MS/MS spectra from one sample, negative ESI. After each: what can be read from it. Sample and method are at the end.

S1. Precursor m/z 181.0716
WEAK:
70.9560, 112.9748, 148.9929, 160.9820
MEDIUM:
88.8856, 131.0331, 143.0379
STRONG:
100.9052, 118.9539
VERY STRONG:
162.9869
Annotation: Tentative composition C6H13O6-. Some main peaks are unassigned, so the spectrum may be mixed. Observed at 4749 s. Energy setting: 35.

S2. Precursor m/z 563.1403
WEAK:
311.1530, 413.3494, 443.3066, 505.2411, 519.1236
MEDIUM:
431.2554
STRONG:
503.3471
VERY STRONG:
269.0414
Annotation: C26H27O14-; most likely C26H28O14 as [M-H]-. No structure assigned. The spectrum may be mixed. Observed at 4670 s. Energy setting: 35.

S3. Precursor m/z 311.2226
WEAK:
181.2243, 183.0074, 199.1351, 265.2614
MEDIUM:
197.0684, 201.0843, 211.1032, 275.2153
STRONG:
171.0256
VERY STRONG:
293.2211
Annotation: Tentative composition C18H31O4-. Some main peaks are unassigned, so the spectrum may be mixed. Observed at 4745 s. Energy setting: 35.

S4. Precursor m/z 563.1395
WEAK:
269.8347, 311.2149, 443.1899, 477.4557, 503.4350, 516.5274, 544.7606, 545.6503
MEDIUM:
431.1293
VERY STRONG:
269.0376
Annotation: Tentative composition C26H27O14-. A better scan would help confirm this. The spectrum may be mixed. Observed at 4810 s. Energy setting: 35.

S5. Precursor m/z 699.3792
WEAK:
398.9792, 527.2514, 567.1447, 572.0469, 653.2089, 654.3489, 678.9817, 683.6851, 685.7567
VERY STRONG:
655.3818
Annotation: Formula candidates: C45H51N2O5- 0.10. Observed at 4727 s. Energy setting: 35.

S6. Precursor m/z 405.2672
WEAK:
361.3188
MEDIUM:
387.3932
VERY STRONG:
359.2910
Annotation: Tentative composition C21H41O5S-. A better scan would help confirm this. Some main peaks are unassigned, so the spectrum may be mixed. Observed at 4764 s. Energy setting: 35.

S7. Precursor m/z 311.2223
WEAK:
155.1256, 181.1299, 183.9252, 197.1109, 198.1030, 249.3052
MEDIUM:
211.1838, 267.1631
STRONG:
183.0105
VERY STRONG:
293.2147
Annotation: Tentative composition C18H31O4-. Observed at 4676 s. Energy setting: 35.

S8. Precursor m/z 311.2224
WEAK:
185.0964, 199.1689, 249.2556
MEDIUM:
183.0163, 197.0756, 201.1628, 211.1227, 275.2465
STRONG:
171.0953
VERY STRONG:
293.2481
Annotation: Tentative composition C18H31O4-. Some main peaks are unassigned, so the spectrum may be mixed. Observed at 4802 s. Energy setting: 35.

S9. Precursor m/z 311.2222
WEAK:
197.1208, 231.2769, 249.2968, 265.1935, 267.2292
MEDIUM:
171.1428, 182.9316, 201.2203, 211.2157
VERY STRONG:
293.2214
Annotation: Tentative composition C18H31O4-. A better scan would help confirm this. Some main peaks are unassigned, so the spectrum may be mixed. Observed at 4776 s. Energy setting: 35.

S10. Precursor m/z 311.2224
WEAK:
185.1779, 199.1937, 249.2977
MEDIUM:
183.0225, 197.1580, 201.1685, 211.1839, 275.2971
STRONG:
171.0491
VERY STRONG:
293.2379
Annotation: Tentative composition C18H31O4-. Some main peaks are unassigned, so the spectrum may be mixed. Observed at 4805 s. Energy setting: 35.

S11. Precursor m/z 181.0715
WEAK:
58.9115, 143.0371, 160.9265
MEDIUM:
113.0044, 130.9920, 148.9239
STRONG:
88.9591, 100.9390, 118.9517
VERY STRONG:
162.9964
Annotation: Tentative composition C6H13O6-. A better scan would help confirm this. Some main peaks are unassigned, so the spectrum may be mixed. Observed at 4723 s. Energy setting: 35.

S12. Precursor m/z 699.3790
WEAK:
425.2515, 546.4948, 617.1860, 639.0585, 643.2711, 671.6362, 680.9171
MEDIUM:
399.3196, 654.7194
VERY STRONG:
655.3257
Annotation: Formula candidates: C43H50F3N2O3- 0.84. Observed at 4756 s. Energy setting: 35.

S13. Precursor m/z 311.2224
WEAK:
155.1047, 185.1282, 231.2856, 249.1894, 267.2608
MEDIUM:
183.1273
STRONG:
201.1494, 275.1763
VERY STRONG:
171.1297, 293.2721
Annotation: Tentative composition C18H31O4-. A better scan would help confirm this. Some main peaks are unassigned, so the spectrum may be mixed. Observed at 4717 s. Energy setting: 35.

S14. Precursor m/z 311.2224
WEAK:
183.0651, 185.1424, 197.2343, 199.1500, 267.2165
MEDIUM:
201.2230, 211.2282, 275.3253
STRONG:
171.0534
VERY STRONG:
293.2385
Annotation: Tentative composition C18H31O4-. Some main peaks are unassigned, so the spectrum may be mixed. Observed at 4777 s. Energy setting: 35.

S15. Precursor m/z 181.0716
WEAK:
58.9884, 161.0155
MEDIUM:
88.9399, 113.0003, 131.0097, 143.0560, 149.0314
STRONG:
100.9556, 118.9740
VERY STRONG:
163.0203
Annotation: Tentative composition C6H13O6-. A better scan would help confirm this. Some main peaks are unassigned, so the spectrum may be mixed. Observed at 4745 s. Energy setting: 35.

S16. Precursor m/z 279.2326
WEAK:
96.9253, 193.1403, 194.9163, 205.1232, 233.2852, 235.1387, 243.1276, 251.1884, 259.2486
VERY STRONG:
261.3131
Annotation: Tentative composition C18H31O2-. Some main peaks are unassigned, so the spectrum may be mixed. Observed at 4714 s. Energy setting: 35.

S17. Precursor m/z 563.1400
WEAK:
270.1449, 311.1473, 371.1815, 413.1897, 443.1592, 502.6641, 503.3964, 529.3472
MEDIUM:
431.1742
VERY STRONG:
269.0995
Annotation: Tentative composition C26H27O14-. A better scan would help confirm this. The spectrum may be mixed. Observed at 4764 s. Energy setting: 35.

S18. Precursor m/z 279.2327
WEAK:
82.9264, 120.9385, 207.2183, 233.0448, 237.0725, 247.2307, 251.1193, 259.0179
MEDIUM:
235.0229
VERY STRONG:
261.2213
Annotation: Losses from the precursor: H2O to 261.2213. C18H31O2-; most likely C18H32O2 as [M-H]-. No structure assigned. Observed at 4792 s. Energy setting: 35.

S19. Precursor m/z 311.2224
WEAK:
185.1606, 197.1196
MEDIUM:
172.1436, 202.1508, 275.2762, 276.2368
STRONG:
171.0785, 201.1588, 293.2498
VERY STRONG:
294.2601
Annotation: Tentative composition C18H31O4-. Some main peaks are unassigned, so the spectrum may be mixed. Observed at 4812 s. Energy setting: 35.

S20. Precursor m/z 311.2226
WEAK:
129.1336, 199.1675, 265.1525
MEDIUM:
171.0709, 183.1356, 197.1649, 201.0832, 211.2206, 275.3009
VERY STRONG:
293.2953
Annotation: Tentative composition C18H31O4-. A better scan would help confirm this. Some main peaks are unassigned, so the spectrum may be mixed. Observed at 4750 s. Energy setting: 35.

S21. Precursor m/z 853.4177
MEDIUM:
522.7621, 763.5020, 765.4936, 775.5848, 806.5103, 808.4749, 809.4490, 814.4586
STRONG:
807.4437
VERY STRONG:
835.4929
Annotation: Tentative composition C43H65O17-. A better scan would help confirm this. Some main peaks are unassigned, so the spectrum may be mixed. Observed at 4768 s. Energy setting: 35.

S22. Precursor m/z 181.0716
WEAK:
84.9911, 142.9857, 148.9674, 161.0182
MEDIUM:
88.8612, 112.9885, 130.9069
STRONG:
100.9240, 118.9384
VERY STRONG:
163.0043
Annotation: Tentative composition C6H13O6-. Some main peaks are unassigned, so the spectrum may be mixed. The spectrum may be mixed. Observed at 4797 s. Energy setting: 35.

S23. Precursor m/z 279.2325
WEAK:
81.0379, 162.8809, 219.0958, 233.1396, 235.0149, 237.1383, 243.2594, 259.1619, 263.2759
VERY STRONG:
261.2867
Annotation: Tentative composition C18H31O2-. Some main peaks are unassigned, so the spectrum may be mixed. Observed at 4712 s. Energy setting: 35.

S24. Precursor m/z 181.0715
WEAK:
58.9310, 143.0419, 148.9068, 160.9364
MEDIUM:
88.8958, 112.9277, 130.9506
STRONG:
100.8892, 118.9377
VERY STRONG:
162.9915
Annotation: Tentative composition C6H13O6-. Some main peaks are unassigned, so the spectrum may be mixed. The spectrum may be mixed. Observed at 4692 s. Energy setting: 35.

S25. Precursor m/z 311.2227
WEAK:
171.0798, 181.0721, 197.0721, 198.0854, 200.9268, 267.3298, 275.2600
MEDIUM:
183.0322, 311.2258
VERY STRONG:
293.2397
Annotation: Tentative composition C18H31O4-. A better scan would help confirm this. Some main peaks are unassigned, so the spectrum may be mixed. Observed at 4683 s. Energy setting: 35.

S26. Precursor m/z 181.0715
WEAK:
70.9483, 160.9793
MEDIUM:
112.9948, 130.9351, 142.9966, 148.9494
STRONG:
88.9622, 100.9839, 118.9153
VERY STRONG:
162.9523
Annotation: Tentative composition C6H13O6-. Some main peaks are unassigned, so the spectrum may be mixed. Observed at 4795 s. Energy setting: 35.

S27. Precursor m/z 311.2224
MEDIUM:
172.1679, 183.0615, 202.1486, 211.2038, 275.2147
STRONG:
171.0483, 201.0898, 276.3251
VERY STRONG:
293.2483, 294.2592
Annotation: Tentative composition C18H31O4-. Some main peaks are unassigned, so the spectrum may be mixed. Observed at 4810 s. Energy setting: 35.

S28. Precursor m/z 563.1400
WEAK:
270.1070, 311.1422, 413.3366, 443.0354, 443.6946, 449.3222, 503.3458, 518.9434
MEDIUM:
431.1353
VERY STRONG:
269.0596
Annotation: Tentative composition C26H27O14-. A better scan would help confirm this. The spectrum may be mixed. Observed at 4770 s. Energy setting: 35.

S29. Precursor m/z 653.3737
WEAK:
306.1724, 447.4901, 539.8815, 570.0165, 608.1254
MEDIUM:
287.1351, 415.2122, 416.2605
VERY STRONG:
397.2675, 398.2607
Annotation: Formula candidates: C25H58N4O13P- 0.36. Observed at 4759 s. Energy setting: 35.

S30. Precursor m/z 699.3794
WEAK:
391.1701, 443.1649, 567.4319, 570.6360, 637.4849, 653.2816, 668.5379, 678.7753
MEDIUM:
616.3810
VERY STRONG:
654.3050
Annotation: Formula candidates: C43H50F3N2O3- 0.83. Top candidate: [M-H]- of C43H51F3N2O3. Under C43H50F3N2O3-: fragment formulas: 616.3810 C42H50NO3-, 443.1649 C29H22F3O-. Observed at 4778 s. Energy setting: 35.

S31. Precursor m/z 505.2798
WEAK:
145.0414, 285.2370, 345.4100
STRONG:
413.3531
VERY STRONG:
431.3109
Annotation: Tentative composition C28H41O8-. A better scan would help confirm this. Some main peaks are unassigned, so the spectrum may be mixed. Observed at 4671 s. Energy setting: 35.

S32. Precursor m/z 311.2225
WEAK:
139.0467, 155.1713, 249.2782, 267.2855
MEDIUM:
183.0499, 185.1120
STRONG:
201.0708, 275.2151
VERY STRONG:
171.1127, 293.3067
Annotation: Tentative composition C18H31O4-. Some main peaks are unassigned, so the spectrum may be mixed. Observed at 4716 s. Energy setting: 35.

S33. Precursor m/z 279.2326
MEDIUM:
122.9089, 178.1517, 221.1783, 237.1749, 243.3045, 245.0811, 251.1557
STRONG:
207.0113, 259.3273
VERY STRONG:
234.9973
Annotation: Tentative composition C18H31O2-. Some main peaks are unassigned, so the spectrum may be mixed. Observed at 4795 s. Energy setting: 35.

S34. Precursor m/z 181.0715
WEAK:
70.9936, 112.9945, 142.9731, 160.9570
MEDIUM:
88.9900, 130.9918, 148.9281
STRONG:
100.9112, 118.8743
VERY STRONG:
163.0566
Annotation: C6H13O6-; most likely C6H14O6 as [M-H]-. No structure assigned. Some main peaks are unassigned, so the spectrum may be mixed. Observed at 4720 s. Energy setting: 35.

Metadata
Listed for the study as a whole: Petroselinum crispum, blank sample
Mass spectrometer: LTQ-FT (Thermo Fisher Scientific)
Sample metadata: cultivar: Paramount; organism: Petroselinum crispum; tissue: shoot
Dataset: LC-MS analysis of parsley
Accession: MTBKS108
